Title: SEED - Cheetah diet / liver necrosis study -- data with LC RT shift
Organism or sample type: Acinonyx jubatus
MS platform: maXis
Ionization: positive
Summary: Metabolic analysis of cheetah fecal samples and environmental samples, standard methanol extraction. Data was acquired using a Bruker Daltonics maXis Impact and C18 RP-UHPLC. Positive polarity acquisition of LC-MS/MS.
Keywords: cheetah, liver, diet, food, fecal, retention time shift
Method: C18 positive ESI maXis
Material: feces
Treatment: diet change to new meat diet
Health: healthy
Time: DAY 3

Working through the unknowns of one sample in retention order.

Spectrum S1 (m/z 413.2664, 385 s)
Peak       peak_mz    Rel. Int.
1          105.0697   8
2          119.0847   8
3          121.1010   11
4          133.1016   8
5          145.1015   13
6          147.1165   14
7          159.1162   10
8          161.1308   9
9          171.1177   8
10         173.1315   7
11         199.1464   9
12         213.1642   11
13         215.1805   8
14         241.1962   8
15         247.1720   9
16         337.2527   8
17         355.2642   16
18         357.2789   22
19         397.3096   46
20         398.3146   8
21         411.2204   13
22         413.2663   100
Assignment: Ion C24H38NaO4+, likely [M+Na]+ of C24H38O4; structure open. Class: Steroids and steroid derivatives.
Peak assignments: 413.2663 C24H38NaO4+ precursor; 355.2642 C24H35O2+ (loss of H3NaO2); 337.2527 C24H33O+ (loss of H5NaO3); 213.1642 C16H21+; 173.1315 C13H17+; 159.1162 C12H15+; 147.1165 C11H15+; 145.1015 C11H13+; 133.1016 C10H13+; 121.1010 C9H13+; 119.0847 C9H11+; 105.0697 C8H9+
Possible structures for C24H38O4 [M+Na]+ (probability): Apocholic acid, CC(CCC(=O)O)C1CCC2=C3CCC4CC(O)CCC4(C)C3CC(O)C21C: 0.29; 7alpha,12alpha-Dihydroxy-5beta-chol-2-en-24-oic Acid, CC(CCC(=O)O)C1CCC2C3C(O)CC4CC=CCC4(C)C3CC(O)C12C: 0.05; other: 0.66

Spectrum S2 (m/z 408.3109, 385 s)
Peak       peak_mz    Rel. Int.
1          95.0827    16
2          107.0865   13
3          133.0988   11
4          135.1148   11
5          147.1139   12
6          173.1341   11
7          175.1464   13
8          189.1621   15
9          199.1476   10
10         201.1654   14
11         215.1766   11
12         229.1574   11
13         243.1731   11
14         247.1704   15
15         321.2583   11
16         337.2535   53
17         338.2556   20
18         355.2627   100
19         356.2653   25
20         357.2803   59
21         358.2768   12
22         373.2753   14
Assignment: Composition C24H42NO4+; not identified further. This scan alone may not settle the call.

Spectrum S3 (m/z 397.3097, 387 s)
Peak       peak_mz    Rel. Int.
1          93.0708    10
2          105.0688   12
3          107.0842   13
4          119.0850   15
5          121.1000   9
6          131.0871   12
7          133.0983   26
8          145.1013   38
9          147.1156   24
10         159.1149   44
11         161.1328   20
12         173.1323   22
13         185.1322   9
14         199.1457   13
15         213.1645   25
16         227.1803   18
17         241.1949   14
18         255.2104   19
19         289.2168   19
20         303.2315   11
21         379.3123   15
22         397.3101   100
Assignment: Ion C27H41O2+, likely [M+H-2H2O]+ of C27H44O4; structure open. Class: Steroids and steroid derivatives.
Peak assignments: 397.3101 C27H41O2+ precursor; 303.2315 C20H31O2+ (loss of C7H10); 289.2168 C19H29O2+ (loss of C8H12); 255.2104 C19H27+ (loss of C8H14O2); 241.1949 C18H25+ (loss of C9H16O2); 227.1803 C17H23+ (loss of C10H18O2); 213.1645 C16H21+ (loss of C11H20O2); 185.1322 C14H17+; 173.1323 C13H17+; 161.1328 C12H17+; 147.1156 C11H15+; 145.1013 C11H13+; 121.1000 C9H13+; 119.0850 C9H11+; 105.0688 C8H9+

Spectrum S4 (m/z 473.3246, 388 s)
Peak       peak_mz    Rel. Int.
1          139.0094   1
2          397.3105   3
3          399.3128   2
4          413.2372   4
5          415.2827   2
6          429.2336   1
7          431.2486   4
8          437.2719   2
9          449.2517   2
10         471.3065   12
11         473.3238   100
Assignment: Best ion formula, uncertain: C27H46NaO5+.

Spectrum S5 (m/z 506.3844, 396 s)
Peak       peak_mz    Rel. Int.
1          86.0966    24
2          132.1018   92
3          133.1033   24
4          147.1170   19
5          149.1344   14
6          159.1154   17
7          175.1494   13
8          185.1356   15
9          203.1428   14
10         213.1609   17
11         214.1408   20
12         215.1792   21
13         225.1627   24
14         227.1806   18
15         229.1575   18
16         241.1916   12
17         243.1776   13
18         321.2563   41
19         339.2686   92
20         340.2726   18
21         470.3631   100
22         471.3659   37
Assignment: Likely leucinodeoxycholic acid, CC(C)CC(NC(=O)CCC(C)C1CCC2C3CCC4CC(O)CCC4(C)C3CC(O)C12C)C(=O)O or a close isomer (C30H51NO5, [M+H]+).

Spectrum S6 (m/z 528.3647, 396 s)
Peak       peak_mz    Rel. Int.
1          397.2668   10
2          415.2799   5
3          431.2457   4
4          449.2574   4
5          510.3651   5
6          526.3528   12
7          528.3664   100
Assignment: Composition C30H51NNaO5+; not identified further. This scan alone may not settle the call.

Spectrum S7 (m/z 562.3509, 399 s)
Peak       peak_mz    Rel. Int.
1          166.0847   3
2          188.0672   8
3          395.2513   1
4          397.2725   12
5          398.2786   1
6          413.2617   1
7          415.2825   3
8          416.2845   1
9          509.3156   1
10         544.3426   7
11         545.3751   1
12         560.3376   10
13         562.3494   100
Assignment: Composition C33H49NNaO5+; not identified further. This scan alone may not settle the call.

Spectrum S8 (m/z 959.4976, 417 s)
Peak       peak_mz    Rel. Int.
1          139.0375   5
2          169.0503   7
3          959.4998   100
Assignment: Best ion formula, uncertain: C49H76NaO17+. This ion alone may not settle the call.

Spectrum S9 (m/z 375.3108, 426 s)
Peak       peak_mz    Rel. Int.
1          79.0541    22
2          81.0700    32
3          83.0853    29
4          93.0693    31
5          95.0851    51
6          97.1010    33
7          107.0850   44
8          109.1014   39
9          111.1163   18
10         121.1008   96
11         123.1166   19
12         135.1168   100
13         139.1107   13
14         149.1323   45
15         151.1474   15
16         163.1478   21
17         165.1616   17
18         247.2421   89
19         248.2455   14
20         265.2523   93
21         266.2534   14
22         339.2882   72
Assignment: Probably MG 18:0;O, C21H42O5, as [M+H]+.
Peak assignments: 339.2882 C21H39O3+ (loss of 2 H2O); 265.2523 C18H33O+ (loss of C3H10O4); 247.2421 C18H31+ (loss of C3H12O5); 163.1478 C12H19+; 151.1474 C11H19+; 149.1323 C11H17+; 139.1107 C9H15O+; 135.1168 C10H15+; 123.1166 C9H15+; 121.1008 C9H13+; 111.1163 C8H15+; 109.1014 C8H13+; 107.0850 C8H11+; 97.1010 C7H13+; 95.0851 C7H11+; 93.0693 C7H9+; 83.0853 C6H11+; 81.0700 C6H9+; 79.0541 C6H7+

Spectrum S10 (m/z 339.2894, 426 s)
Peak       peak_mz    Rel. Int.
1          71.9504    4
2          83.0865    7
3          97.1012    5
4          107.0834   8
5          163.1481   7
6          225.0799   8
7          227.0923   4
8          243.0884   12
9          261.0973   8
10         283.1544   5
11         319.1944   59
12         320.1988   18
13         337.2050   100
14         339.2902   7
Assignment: Composition C21H39O3+; not identified further. May be an in-source fragment. Much of the strong signal is not assigned to this ion.

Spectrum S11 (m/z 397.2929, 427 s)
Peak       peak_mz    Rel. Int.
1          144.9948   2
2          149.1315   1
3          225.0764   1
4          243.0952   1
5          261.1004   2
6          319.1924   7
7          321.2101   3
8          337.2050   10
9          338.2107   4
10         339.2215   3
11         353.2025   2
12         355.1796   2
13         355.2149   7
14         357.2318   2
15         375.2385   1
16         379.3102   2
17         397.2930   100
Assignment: Composition C21H42NaO5+; not identified further. This ion alone may not settle the call.

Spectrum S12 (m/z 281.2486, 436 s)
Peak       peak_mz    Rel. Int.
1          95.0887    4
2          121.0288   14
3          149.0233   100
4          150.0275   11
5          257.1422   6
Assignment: Best ion formula, uncertain: C18H33O2+. This scan alone may not settle the call. Much of the strong signal is not assigned to this ion.

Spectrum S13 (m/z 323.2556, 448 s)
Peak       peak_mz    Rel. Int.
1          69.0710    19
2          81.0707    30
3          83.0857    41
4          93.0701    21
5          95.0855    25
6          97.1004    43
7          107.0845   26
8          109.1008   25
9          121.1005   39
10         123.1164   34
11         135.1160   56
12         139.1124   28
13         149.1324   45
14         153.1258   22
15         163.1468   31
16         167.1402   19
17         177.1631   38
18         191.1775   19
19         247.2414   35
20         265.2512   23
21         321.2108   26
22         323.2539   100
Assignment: Best ion formula, uncertain: C18H36NaO3+.
Peak assignments: 323.2539 C18H36NaO3+ precursor; 247.2414 C18H31+ (loss of H5NaO3); 177.1631 C13H21+ (loss of C5H15NaO3); 167.1402 C9H20NaO+ (loss of C9H16O2); 149.1324 C11H17+ (loss of C7H19NaO3); 139.1124 C9H15O+ (loss of C9H21NaO2); 135.1160 C10H15+ (loss of C8H21NaO3); 123.1164 C9H15+; 121.1005 C9H13+; 109.1008 C8H13+; 107.0845 C8H11+; 97.1004 C7H13+; 95.0855 C7H11+; 93.0701 C7H9+; 83.0857 C6H11+
Possible structures for C18H36O3 [M+Na]+ (probability): 18-hydroxyoctadecanoic acid, O=C(O)CCCCCCCCCCCCCCCCCO: 0.24; 10(S)-Hydroxyoctadecanoic acid, CCCCCCCCC(O)CCCCCCCCC(=O)O: 0.11; 9-hydroxy-octadecanoate, CCCCCCCCCC(O)CCCCCCCC(=O)O: 0.04; 11-Hydroxystearic acid, CCCCCCCC(O)CCCCCCCCCC(=O)O: 0.04; other: 0.57

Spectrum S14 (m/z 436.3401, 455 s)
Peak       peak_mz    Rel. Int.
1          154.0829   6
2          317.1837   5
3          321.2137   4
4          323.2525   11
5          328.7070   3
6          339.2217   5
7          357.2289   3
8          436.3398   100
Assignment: Composition C24H47NNaO4+; not identified further. This ion alone may not settle the call.

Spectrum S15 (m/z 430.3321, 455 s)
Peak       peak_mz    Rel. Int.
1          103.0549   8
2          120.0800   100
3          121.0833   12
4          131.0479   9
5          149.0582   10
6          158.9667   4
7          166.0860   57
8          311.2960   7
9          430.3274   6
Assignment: Tentatively the lipid FA 18:1 amide of phenylalanine (C27H43NO3, [M+H]+).
Peak assignments: 430.3274 C27H44NO3+ precursor; 166.0860 C9H12NO2+; 131.0479 C9H7O+; 120.0800 C8H10N+; 103.0549 C8H7+
